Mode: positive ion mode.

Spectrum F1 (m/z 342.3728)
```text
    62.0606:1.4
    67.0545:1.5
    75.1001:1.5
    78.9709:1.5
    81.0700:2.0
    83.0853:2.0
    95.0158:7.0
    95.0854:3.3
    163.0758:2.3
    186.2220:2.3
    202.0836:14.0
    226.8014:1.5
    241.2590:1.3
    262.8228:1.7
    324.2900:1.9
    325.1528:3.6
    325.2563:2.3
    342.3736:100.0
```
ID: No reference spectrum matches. Formula: undetermined. Small ions: 95.0854 C7H11+, 83.0853 C6H11+, 81.0700 C6H9+. Elutes at 335 s.

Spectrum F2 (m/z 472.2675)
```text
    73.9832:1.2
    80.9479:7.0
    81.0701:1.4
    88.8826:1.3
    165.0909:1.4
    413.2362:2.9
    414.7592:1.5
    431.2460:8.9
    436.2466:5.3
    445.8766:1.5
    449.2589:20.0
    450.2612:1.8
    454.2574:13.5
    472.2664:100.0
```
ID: Best ion formula, uncertain: C25H39NNaO6+. This ion alone may not settle the call. Elutes at 340 s.

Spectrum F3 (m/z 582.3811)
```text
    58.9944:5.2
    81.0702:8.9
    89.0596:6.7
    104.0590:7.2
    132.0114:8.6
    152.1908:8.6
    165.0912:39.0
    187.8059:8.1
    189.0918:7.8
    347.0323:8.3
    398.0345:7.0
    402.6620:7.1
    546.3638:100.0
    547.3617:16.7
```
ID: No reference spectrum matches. Formula: undetermined. Small ions: 89.0596 C4H9O2+, 81.0702 C6H9+. Elutes at 342 s.

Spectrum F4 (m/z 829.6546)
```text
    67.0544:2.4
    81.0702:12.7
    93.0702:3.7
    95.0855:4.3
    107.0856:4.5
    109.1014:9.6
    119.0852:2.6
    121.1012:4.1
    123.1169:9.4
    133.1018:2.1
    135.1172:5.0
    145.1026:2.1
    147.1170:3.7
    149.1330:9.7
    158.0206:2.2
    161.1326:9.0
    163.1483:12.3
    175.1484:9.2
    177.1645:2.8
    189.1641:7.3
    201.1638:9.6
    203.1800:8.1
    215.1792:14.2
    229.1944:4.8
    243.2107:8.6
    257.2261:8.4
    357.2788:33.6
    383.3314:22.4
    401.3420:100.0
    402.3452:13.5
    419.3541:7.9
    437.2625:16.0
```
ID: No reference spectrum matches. Formula: undetermined. Small ions: 163.1483 C12H19+, 149.1330 C11H17+, 81.0702 C6H9+. Elutes at 344 s.

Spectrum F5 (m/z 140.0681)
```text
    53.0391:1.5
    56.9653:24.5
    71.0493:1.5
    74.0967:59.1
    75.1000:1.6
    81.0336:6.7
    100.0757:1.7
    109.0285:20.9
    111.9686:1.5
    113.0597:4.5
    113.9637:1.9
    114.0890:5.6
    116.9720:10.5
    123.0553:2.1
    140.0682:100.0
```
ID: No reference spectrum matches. Formula: undetermined. Elutes at 346 s.

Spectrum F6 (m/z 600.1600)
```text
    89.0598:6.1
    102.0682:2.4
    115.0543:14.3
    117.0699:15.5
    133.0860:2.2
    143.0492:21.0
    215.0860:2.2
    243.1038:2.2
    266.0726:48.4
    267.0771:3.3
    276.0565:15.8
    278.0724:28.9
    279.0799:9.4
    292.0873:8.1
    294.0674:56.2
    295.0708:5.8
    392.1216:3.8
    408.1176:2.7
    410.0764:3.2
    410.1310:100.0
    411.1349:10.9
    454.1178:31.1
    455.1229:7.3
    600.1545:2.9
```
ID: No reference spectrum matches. Formula: undetermined. Small ions: 117.0699 C9H9+, 115.0543 C9H7+, 89.0598 C4H9O2+. Elutes at 346 s.

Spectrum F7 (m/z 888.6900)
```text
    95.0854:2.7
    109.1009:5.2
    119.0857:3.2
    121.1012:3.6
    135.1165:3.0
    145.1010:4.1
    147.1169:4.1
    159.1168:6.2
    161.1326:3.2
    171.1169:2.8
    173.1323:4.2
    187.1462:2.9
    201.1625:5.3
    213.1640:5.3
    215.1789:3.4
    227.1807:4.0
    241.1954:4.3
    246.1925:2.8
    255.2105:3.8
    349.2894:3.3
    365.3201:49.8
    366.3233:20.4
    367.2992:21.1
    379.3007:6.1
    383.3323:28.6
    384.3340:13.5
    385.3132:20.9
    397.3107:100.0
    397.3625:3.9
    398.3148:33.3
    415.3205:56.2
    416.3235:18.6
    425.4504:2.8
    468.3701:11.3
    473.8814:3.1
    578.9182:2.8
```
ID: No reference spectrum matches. Formula: undetermined. Small ions: 159.1168 C12H15+, 109.1009 C8H13+. Elutes at 347 s.

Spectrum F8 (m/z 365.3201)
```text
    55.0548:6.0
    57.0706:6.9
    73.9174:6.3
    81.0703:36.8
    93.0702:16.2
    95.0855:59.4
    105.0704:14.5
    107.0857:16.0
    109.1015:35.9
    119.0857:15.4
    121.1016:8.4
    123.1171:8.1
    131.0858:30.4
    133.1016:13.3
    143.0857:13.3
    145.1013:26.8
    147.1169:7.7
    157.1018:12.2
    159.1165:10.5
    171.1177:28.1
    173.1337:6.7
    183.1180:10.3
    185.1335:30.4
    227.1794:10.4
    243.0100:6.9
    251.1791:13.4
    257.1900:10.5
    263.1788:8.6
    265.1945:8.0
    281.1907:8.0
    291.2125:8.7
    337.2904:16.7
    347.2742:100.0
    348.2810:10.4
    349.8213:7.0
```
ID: Composition C27H41+; not identified further. Likely class: Steroids and steroid derivatives. A better scan would help confirm this. Elutes at 349 s.

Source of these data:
Source: Homo sapiens
Mass spectrometer: Q Exactive
Study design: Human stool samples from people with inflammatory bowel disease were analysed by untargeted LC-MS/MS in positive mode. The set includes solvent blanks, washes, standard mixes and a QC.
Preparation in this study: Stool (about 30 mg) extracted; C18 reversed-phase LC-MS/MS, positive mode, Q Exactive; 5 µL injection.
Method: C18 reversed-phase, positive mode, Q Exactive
Material: feces
Clinical group: inflammatory bowel disease
Study: SEED - Hyperbaric
